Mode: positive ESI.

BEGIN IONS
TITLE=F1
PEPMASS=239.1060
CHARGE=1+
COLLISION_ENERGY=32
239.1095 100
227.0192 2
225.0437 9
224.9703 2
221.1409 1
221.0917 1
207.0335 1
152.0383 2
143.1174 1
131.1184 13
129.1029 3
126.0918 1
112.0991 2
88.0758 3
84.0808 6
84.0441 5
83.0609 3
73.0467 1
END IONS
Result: Fragments with one fitting formula: 131.1184 C6H15N2O+, 129.1029 C6H13N2O+, 88.0758 C4H10NO+, 84.0808 C5H10N+, 83.0609 C4H7N2+. Possible markers: 84.0808 (lysine or pipecolate immonium). No formula scored well. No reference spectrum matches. Retention 2.5 min.

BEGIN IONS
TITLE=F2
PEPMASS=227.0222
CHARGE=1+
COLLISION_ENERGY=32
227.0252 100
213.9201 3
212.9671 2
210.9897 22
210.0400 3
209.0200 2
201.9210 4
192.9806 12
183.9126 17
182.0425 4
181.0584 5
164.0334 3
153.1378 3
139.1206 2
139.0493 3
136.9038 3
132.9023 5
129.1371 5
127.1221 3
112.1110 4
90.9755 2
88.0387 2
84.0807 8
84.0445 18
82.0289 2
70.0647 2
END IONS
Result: Reads as metal adduct ion. (p = 0.53) The spectrum may be mixed. Retention 2.5 min.

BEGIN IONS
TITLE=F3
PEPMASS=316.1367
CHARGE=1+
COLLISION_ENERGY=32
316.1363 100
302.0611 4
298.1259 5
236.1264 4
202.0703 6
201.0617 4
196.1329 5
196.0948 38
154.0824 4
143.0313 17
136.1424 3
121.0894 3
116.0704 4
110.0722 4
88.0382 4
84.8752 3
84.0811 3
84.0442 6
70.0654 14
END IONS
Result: Likely formula C12H23NO7 ([M+Na]+, ion C12H23NNaO7+). A better scan would help confirm this. (p = 0.92). Retention 2.5 min.
Peaks: 70.0654 C4H8N+; 84.0442 C4H6NO+; 84.0811 C5H10N+; 116.0704 C5H10NO2+; 143.0313 C4H8NaO4+ (loss of C8H15NO3); 196.0948 C8H15NNaO3+ (loss of C4H8O4); 196.1329 C11H18NO2+ (loss of CH5NaO5); 202.0703 C8H12NO5+ (loss of C4H11NaO2); 236.1264 C11H19NNaO3+ (loss of CH4O4); 298.1259 C12H21NNaO6+ (loss of H2O); 316.1363 C12H23NNaO7+ (precursor)

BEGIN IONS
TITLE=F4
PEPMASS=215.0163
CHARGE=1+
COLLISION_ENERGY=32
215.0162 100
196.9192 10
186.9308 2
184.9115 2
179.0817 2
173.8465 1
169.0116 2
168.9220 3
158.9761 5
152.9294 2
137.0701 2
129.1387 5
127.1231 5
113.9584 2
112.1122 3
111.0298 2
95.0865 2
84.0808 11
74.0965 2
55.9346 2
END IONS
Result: Reads as inorganic or metal-containing ion. A better scan would help confirm this. (p = 0.78). Retention 2.5 min.

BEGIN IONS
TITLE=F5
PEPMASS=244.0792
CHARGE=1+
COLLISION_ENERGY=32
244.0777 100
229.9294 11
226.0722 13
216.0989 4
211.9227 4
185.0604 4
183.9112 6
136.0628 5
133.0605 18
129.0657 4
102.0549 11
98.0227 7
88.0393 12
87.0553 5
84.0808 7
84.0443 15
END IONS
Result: Fragments with one fitting formula: 102.0549 C4H8NO2+, 88.0393 C3H6NO2+, 87.0553 C3H7N2O+, 84.0808 C5H10N+, 84.0443 C4H6NO+. Possible markers: 84.0808 (lysine or pipecolate immonium), 84.0443 (glutamate or glutamine fragment). No formula scored well. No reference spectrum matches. Retention 2.5 min.

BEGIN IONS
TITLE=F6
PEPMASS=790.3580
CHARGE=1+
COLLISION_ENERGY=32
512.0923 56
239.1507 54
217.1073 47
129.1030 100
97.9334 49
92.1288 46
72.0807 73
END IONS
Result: Likely formula C31H51N9O15 ([M+H]+, ion C31H52N9O15+). A better scan would help confirm this. (p = 0.88). Retention 2.5 min.
Peaks: 72.0807 C4H10N+; 129.1030 C6H13N2O+; 217.1073 C10H17O5+; 239.1507 C11H19N4O2+; 512.0923 C20H20N2O14+•

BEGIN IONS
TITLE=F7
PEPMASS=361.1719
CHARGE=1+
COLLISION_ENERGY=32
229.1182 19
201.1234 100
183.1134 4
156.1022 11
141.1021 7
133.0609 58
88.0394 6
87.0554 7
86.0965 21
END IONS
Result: Likely formula C14H24N4O7 ([M+H]+, ion C14H25N4O7+). (p = 1.00). Retention 2.5 min.
Peaks: 86.0965 C5H12N+; 87.0554 C3H7N2O+; 88.0394 C3H6NO2+; 133.0609 C4H9N2O3+; 141.1021 C7H13N2O+; 156.1022 C8H14NO2+; 183.1134 C9H15N2O2+ (loss of C5H10N2O5); 201.1234 C9H17N2O3+ (loss of C5H8N2O4); 229.1182 C10H17N2O4+ (loss of C4H8N2O3)
Chance of each structure for C14H24N4O7 [M+H]+: Asp-Leu-Asn, CC(C)CC(NC(=O)C(N)CC(=O)O)C(=O)NC(CC(N)=O)C(=O)O, p=0.15; something else, p=0.85

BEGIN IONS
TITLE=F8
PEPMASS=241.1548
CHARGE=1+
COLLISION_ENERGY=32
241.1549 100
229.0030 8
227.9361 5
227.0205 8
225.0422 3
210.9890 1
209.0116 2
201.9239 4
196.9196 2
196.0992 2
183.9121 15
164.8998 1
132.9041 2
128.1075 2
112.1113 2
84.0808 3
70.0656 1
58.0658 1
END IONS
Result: Ion formula probably C12H21N2O3+. A better scan would help confirm this. Retention 2.5 min.

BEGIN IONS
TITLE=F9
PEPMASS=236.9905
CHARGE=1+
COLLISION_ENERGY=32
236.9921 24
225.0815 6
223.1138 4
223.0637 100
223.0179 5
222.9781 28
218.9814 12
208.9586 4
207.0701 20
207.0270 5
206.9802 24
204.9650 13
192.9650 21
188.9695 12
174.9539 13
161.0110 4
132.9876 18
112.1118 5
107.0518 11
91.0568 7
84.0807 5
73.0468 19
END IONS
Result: Reads as siloxane background ion. (p = 0.95) The spectrum may be mixed. Retention 2.5 min.

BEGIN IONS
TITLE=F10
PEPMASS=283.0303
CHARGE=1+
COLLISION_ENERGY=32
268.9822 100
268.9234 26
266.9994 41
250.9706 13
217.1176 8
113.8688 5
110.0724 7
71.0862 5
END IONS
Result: Reads as inorganic or metal-containing ion. (p = 0.80). Retention 2.5 min.

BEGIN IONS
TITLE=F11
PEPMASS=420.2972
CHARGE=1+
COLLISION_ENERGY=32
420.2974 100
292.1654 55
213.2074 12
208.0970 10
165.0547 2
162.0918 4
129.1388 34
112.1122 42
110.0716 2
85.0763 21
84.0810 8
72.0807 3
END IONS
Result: Ranked ion formulas (unconfirmed): C22H38N5O3+ 0.58. The first would be C22H37N5O3 as [M+H]+. Under C22H38N5O3+: fragments: 292.1654 C15H22N3O3+, 213.2074 C11H25N4+, 208.0970 C11H14NO3+, 165.0547 C9H9O3+, 162.0918 C10H12NO+, 129.1388 C7H17N2+, 112.1122 C7H14N+, 110.0716 C5H8N3+, 85.0763 C4H9N2+, 84.0810 C5H10N+, 72.0807 C4H10N+. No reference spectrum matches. Retention 2.5 min.

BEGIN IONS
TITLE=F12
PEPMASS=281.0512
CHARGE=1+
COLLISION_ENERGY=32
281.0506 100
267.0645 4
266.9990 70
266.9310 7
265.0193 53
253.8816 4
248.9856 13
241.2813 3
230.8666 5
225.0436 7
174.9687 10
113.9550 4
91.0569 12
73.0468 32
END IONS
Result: Reads as siloxane background ion. (p = 0.95). Retention 2.5 min.

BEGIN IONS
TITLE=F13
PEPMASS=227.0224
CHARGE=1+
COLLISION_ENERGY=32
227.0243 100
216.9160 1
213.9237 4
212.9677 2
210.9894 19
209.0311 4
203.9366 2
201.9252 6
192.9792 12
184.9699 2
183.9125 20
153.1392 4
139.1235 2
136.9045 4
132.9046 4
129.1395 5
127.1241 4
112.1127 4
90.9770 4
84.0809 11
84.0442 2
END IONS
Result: Reads as inorganic or metal-containing ion. A better scan would help confirm this. (p = 0.78) The spectrum may be mixed. Retention 2.5 min.

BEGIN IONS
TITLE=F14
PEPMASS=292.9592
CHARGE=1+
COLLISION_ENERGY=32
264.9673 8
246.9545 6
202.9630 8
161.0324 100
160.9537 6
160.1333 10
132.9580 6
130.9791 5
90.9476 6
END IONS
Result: Reads as inorganic or metal-containing ion. (p = 0.80). Retention 2.5 min.

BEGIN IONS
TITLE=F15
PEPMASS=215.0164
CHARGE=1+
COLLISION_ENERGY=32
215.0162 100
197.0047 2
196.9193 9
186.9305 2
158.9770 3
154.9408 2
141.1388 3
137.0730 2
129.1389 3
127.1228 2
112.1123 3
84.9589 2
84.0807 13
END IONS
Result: Reads as inorganic or metal-containing ion. A better scan would help confirm this. (p = 0.78). Retention 2.6 min.

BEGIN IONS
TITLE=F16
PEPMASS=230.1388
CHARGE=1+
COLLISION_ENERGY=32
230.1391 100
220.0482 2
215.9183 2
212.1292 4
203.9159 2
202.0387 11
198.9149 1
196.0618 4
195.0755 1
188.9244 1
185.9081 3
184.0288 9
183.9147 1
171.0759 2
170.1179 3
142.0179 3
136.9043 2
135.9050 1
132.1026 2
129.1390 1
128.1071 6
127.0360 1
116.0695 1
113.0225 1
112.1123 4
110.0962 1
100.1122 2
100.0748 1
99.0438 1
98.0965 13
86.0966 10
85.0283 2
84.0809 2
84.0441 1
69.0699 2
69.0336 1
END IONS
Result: Ion formula C11H20NO4+; adduct and structure open. A better scan would help confirm this. (p = 0.97) The spectrum may be mixed. Retention 2.6 min.
Peaks: 69.0336 C4H5O+ (loss of C7H15NO3); 69.0699 C5H9+ (loss of C6H11NO4); 84.0441 C4H6NO+ (loss of C7H14O3); 84.0809 C5H10N+ (loss of C6H10O4); 85.0283 C4H5O2+ (loss of C7H15NO2); 86.0966 C5H12N+ (loss of C6H8O4); 98.0965 C6H12N+ (loss of C5H8O4); 99.0438 C5H7O2+ (loss of C6H13NO2); 100.1122 C6H14N+ (loss of C5H6O4); 110.0962 C7H12N+ (loss of C4H8O4); 112.1123 C7H14N+ (loss of C4H6O4); 113.0225 C5H5O3+ (loss of C6H15NO); 128.1071 C7H14NO+ (loss of C4H6O3); 132.1026 C6H14NO2+ (loss of C5H6O2); 170.1179 C9H16NO2+ (loss of C2H4O2); 212.1292 C11H18NO3+ (loss of H2O); 230.1391 C11H20NO4+ (precursor)

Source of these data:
Organism or sample type: Homo sapiens
Instrument: Thermo Q Exactive HF-X Orbitrap
Sample: clinical group: low semen quality; material: seminal plasma; birth outcome: Not-live birth; seminal quality: LSQ; chromatography: Reversed phase; Acquity UPLC HSS T3 C18 (100 x 2.1mm, 1.8um)
Project: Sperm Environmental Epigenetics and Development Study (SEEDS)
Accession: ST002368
